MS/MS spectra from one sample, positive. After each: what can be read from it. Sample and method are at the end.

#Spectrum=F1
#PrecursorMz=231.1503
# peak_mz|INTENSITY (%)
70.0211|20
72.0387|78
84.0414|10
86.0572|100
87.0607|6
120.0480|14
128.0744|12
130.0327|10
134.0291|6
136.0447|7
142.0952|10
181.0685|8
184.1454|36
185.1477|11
No confident match or formula. Retention 154 s.

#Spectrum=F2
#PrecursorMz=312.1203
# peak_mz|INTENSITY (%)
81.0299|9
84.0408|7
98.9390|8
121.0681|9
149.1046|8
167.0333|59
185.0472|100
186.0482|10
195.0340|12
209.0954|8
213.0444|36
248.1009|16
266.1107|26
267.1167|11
Not annotated. Retention 261 s.

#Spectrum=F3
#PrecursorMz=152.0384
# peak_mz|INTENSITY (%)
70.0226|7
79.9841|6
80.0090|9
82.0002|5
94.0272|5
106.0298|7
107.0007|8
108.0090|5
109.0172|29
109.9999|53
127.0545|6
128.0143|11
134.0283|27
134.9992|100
Losses from the precursor: H2O to 134.0283. Retention 21 s.

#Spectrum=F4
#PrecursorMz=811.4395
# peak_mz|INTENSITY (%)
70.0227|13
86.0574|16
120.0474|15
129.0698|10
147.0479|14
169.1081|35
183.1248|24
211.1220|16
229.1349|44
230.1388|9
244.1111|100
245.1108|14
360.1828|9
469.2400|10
By mass alone: 169.1081 C7H13N4O+. Retention 201 s.

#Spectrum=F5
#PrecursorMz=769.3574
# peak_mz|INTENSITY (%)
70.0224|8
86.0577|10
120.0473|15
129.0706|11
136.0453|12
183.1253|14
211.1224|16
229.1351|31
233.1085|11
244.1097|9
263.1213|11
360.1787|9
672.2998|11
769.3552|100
Unassigned. Retention 209 s.

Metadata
Organism: Paenibacillus
Acquired on: impact HD
Study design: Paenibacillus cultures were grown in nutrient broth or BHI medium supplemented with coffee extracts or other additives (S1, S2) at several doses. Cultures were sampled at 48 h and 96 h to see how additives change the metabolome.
Run details: material: bacterial culture extract; time: 96 h; treatment: coffee extract; medium: Nutrient Broth
Dataset: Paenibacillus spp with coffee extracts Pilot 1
